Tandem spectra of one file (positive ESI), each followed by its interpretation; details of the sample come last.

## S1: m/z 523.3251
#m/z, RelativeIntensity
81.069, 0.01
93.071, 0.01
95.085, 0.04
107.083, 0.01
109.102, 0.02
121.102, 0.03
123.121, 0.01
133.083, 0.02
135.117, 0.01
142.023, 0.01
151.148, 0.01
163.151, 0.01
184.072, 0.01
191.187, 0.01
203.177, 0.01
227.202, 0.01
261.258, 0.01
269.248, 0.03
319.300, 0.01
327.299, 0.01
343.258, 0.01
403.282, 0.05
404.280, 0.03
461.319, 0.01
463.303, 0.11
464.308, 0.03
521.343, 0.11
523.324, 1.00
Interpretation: Tentative composition C27H48NaO8+. This scan alone may not settle the call. It comes off at 6.4 min.
Ranked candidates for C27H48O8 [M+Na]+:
0.31 2,3-diacetyloxypropyl 12-acetyloxyoctadecanoate, CCCCCCC(CCCCCCCCCCC(=O)OCC(COC(C)=O)OC(C)=O)OC(C)=O
0.05 CCCCCCCC(CCCCCCCCCC(=O)OCC(COC(C)=O)OC(C)=O)OC(C)=O
0.64 other
Fragment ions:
523.324 precursor
463.303 C25H44NaO6+ (loss of C2H4O2)
403.282 C23H40NaO4+ (loss of C4H8O4)
319.300 C22H39O+
269.248 C17H33O2+
151.148 C11H19+
121.102 C9H13+
95.085 C7H11+
81.069 C6H9+

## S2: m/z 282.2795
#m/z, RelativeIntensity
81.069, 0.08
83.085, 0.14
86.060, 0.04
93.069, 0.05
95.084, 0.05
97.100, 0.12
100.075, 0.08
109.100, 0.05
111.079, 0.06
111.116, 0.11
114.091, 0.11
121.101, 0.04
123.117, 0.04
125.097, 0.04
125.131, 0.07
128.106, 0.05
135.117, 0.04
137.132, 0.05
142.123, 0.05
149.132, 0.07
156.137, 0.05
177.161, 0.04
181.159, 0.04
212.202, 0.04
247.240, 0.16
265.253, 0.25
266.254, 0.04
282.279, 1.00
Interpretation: Likely formula C18H35NO ([M+H]+, ion C18H36NO+). Class: Fatty Acyls. It comes off at 6.4 min.
Fragment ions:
282.279 precursor
247.240 C18H31+ (loss of H2O + NH3)
181.159 C12H21O+ (loss of C6H15N)
156.137 C9H18NO+ (loss of C9H18)
149.132 C11H17+ (loss of C7H19NO)
142.123 C8H16NO+ (loss of C10H20)
137.132 C10H17+ (loss of C8H19NO)
135.117 C10H15+ (loss of C8H21NO)
128.106 C7H14NO+ (loss of C11H22)
123.117 C9H15+ (loss of C9H21NO)
121.101 C9H13+ (loss of C9H23NO)
114.091 C6H12NO+ (loss of C12H24)
111.116 C8H15+ (loss of C10H21NO)
109.100 C8H13+ (loss of C10H23NO)
100.075 C5H10NO+ (loss of C13H26)
97.100 C7H13+ (loss of C11H23NO)
93.069 C7H9+ (loss of C11H27NO)
86.060 C4H8NO+ (loss of C14H28)
83.085 C6H11+ (loss of C12H25NO)
81.069 C6H9+

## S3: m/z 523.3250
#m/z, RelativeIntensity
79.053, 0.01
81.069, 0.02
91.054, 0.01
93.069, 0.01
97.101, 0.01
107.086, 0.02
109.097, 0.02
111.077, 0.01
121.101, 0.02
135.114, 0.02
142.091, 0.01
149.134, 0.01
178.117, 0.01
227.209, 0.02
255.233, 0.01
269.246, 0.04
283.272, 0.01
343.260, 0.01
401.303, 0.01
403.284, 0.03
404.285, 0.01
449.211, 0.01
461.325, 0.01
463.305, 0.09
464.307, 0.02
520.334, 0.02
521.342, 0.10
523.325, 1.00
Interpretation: Tentative composition C27H48NaO8+. This scan alone may not settle the call. It comes off at 6.4 min.
Ranked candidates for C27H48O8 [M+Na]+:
0.31 2,3-diacetyloxypropyl 12-acetyloxyoctadecanoate, CCCCCCC(CCCCCCCCCCC(=O)OCC(COC(C)=O)OC(C)=O)OC(C)=O
0.05 CCCCCCCC(CCCCCCCCCC(=O)OCC(COC(C)=O)OC(C)=O)OC(C)=O
0.64 other
Fragment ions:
523.325 precursor
463.305 C27H43O6+ (loss of H5NaO2)
403.284 C25H39O4+ (loss of C2H9NaO4)
401.303 C26H41O3+ (loss of CH7NaO5)
343.260 C21H36NaO2+ (loss of C6H12O6)
269.246 C17H33O2+
121.101 C9H13+
111.077 C5H12NaO+
107.086 C8H11+
97.101 C7H13+
93.069 C7H9+
91.054 C7H7+
81.069 C6H9+

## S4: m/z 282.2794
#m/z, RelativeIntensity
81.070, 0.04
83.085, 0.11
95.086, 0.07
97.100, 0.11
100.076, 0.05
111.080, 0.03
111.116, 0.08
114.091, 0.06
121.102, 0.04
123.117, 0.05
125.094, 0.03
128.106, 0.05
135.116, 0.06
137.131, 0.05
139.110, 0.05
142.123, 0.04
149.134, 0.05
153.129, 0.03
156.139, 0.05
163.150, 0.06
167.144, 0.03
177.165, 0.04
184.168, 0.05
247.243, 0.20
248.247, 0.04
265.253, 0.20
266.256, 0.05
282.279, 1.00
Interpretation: The ion is C18H36NO+. It comes off at 6.4 min.

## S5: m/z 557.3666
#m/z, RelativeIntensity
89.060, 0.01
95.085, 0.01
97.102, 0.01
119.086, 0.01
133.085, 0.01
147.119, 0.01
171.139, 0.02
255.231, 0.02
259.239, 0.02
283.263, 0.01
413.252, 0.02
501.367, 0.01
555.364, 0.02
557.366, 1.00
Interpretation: The ion is C28H54NaO9+. This scan alone may not settle the call. It comes off at 6.4 min.

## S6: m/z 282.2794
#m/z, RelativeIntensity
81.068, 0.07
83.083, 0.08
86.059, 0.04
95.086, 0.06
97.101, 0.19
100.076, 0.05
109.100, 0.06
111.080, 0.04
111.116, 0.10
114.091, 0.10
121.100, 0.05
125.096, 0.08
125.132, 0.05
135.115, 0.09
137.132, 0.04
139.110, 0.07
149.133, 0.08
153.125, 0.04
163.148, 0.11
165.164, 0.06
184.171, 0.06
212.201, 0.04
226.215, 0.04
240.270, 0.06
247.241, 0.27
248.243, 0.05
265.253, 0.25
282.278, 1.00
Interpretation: A weak lead: FA 18:1 amide, C18H35NO, [M+H]+. It comes off at 6.4 min.
Fragment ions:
282.278 precursor
247.241 C18H31+ (loss of H2O + NH3)
226.215 C14H28NO+ (loss of C4H8)
212.201 C13H26NO+ (loss of C5H10)
149.133 C11H17+ (loss of C7H19NO)
137.132 C10H17+ (loss of C8H19NO)
125.132 C9H17+ (loss of C9H19NO)
125.096 C8H13O+ (loss of C10H23N)
121.100 C9H13+ (loss of C9H23NO)
114.091 C6H12NO+ (loss of C12H24)
111.116 C8H15+ (loss of C10H21NO)
111.080 C7H11O+ (loss of C11H25N)
109.100 C8H13+ (loss of C10H23NO)
100.076 C5H10NO+ (loss of C13H26)
97.101 C7H13+ (loss of C11H23NO)
95.086 C7H11+ (loss of C11H25NO)
86.059 C4H8NO+ (loss of C14H28)

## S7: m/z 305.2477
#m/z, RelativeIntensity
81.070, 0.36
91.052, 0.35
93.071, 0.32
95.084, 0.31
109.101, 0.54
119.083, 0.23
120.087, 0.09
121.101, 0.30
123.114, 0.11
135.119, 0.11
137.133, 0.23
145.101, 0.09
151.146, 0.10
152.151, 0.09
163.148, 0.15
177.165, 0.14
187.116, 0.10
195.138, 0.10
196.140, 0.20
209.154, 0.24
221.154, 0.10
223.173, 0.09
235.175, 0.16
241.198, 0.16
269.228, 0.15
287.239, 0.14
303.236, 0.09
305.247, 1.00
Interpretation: The ion is C20H33O2+. It comes off at 6.4 min.

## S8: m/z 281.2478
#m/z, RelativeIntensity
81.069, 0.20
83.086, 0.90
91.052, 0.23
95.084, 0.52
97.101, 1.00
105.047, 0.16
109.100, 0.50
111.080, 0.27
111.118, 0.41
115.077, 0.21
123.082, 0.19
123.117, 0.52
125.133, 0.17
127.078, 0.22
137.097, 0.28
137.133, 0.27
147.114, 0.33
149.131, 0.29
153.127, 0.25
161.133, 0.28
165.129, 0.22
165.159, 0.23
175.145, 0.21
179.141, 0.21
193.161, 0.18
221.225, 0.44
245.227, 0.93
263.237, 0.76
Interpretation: The ion is C18H33O2+. This scan alone may not settle the call. It comes off at 6.5 min.

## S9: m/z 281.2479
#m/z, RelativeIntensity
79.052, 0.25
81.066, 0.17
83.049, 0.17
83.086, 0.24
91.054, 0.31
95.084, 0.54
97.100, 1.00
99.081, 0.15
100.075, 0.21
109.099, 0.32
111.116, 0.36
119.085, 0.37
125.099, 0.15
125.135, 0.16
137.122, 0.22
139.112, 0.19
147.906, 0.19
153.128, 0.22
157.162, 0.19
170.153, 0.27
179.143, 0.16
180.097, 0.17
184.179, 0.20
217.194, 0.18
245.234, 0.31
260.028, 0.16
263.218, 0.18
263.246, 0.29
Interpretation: The ion is C18H33O2+. Much of the strong signal is not assigned to this ion. It comes off at 6.5 min.

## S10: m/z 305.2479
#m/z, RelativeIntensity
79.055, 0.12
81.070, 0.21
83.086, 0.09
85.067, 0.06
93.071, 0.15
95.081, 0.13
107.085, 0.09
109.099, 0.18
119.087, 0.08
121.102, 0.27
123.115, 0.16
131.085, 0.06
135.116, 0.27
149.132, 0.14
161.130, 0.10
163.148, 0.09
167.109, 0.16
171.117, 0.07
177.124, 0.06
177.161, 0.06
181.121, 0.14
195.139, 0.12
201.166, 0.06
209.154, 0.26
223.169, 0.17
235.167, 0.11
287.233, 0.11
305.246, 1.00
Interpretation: The ion is C20H33O2+. It comes off at 6.5 min.

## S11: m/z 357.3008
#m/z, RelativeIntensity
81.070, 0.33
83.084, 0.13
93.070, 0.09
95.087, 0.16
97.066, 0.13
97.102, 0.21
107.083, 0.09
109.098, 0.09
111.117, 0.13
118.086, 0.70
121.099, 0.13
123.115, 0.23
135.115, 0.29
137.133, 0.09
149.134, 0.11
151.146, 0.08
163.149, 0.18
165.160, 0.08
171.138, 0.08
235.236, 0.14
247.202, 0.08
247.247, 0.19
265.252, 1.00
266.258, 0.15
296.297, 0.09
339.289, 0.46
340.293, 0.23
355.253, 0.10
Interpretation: The ion is C21H41O4+. It comes off at 6.5 min.

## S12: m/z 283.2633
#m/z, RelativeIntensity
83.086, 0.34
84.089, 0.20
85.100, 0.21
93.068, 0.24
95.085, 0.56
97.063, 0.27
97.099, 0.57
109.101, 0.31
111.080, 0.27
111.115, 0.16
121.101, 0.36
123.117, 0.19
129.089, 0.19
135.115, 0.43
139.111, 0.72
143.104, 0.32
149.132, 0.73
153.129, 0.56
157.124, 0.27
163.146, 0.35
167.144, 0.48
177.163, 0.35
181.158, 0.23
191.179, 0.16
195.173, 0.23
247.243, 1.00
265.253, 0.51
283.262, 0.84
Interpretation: The ion is C18H35O2+. This scan alone may not settle the call. It comes off at 7.0 min.

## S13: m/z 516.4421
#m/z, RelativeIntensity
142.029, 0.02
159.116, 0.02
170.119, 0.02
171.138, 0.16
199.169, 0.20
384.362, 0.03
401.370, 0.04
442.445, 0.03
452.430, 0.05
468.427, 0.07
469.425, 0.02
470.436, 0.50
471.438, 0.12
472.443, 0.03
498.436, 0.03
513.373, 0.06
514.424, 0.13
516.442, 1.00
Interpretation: Tentative formulas, best first: C33H58NO3+ (score 0.87, explains 47%). Top candidate: [M+H]+ of C33H57NO3. If C33H58NO3+: main product ions: 470.436 C32H56NO+, 384.362 C27H46N+, 199.169 C12H23O2+, 171.138 C10H19O2+, 159.116 C12H15+. Losses from the precursor: CH2O2 to 470.436. It comes off at 7.1 min.

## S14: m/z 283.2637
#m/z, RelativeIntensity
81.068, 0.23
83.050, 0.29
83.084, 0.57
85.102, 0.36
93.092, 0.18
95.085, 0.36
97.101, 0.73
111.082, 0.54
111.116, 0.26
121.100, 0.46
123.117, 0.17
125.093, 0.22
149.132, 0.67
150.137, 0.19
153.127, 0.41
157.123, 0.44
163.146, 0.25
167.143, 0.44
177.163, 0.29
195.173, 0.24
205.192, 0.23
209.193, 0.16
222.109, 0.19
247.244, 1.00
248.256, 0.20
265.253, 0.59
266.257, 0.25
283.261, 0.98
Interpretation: The ion is C18H35O2+. This scan alone may not settle the call. It comes off at 7.1 min.

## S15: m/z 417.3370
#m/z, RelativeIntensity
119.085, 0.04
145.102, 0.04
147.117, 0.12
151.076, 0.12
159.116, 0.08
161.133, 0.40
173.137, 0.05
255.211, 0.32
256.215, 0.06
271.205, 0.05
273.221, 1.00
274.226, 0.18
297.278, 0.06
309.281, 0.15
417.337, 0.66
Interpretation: [M+H]+ of C27H44O3; best candidate, uncertain: Tigogenin, CC1CCC2(OC1)OC1CC3C4CCC5CC(O)CCC5(C)C4CCC3(C)C1C2C. Class: Prenol lipids. It comes off at 7.1 min.
Ranked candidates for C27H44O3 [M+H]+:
0.55 Tigogenin, CC1CCC2(OC1)OC1CC3C4CCC5CC(O)CCC5(C)C4CCC3(C)C1C2C
0.09 CC1CCC2(OC1)OC1CC3C4CCC5CCC(O)CC5(C)C4CCC3(C)C1C2C
0.03 CC1=C(CCC(C)CO)OC2CC3C4CCC5CC(O)CCC5(C)C4CCC3(C)C12
0.33 other
Fragment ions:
417.337 precursor
297.278 C19H37O2+ (loss of C8H8O)
273.221 C19H29O+ (loss of C8H16O2)
271.205 C19H27O+ (loss of C8H18O2)
255.211 C19H27+ (loss of C8H18O3)
161.133 C12H17+
159.116 C12H15+
147.117 C11H15+
145.102 C11H13+
119.085 C9H11+

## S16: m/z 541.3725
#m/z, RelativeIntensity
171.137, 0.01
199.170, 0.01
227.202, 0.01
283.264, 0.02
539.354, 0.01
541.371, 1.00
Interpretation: Tentative composition C28H54NaO8+. This scan alone may not settle the call. It comes off at 7.1 min.

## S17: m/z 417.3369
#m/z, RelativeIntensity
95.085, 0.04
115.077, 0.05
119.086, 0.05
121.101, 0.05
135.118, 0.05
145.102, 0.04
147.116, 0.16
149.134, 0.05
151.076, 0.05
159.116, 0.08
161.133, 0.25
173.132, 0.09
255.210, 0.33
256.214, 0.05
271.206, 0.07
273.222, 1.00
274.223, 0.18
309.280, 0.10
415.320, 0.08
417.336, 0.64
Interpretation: The ion is C27H45O3+. This scan alone may not settle the call. It comes off at 7.1 min.

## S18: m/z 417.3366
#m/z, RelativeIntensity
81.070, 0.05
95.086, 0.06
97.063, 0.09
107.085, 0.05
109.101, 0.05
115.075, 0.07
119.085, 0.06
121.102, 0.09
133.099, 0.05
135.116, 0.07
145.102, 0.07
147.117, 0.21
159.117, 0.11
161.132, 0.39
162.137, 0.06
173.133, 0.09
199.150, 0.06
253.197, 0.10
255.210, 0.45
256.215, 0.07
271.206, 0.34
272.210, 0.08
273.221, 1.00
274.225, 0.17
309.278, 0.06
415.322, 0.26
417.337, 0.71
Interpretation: [M+H]+ of C27H44O3; best candidate, uncertain: Tigogenin, CC1CCC2(OC1)OC1CC3C4CCC5CC(O)CCC5(C)C4CCC3(C)C1C2C. It comes off at 7.1 min.
Ranked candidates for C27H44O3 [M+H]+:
0.55 Tigogenin, CC1CCC2(OC1)OC1CC3C4CCC5CC(O)CCC5(C)C4CCC3(C)C1C2C
0.09 CC1CCC2(OC1)OC1CC3C4CCC5CCC(O)CC5(C)C4CCC3(C)C1C2C
0.03 CC1=C(CCC(C)CO)OC2CC3C4CCC5CC(O)CCC5(C)C4CCC3(C)C12
0.33 other
Fragment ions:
417.337 precursor
309.278 C20H37O2+ (loss of C7H8O)
273.221 C19H29O+ (loss of C8H16O2)
271.206 C19H27O+ (loss of C8H18O2)
255.210 C19H27+ (loss of C8H18O3)
161.132 C12H17+
159.117 C12H15+
147.117 C11H15+
135.116 C10H15+
119.085 C9H11+
115.075 C6H11O2+
109.101 C8H13+
107.085 C8H11+
95.086 C7H11+
81.070 C6H9+

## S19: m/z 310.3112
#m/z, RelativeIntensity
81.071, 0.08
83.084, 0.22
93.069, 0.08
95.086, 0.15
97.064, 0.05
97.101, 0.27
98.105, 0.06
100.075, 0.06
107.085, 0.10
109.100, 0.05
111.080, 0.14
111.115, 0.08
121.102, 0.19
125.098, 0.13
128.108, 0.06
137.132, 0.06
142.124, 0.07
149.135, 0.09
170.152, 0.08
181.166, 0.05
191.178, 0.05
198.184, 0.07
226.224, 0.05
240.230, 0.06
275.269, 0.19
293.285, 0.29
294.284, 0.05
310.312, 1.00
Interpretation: Losses from the precursor: NH3 to 293.285. Low-mass fragments fit 137.132 C10H17+, 111.080 C7H11O+, 107.085 C8H11+, 100.075 C5H10NO+, 97.101 C7H13+, 97.064 C6H9O+, 95.086 C7H11+. It comes off at 7.2 min.

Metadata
Sample origin: Homo sapiens
MS platform: maXis
Material: feces (swab extract)
Extract: 90% ethanol
Method: RP C18 LC-MS/MS positive, maXis qTOF
Data set: AMG 500 antibiotics 09222016
MassIVE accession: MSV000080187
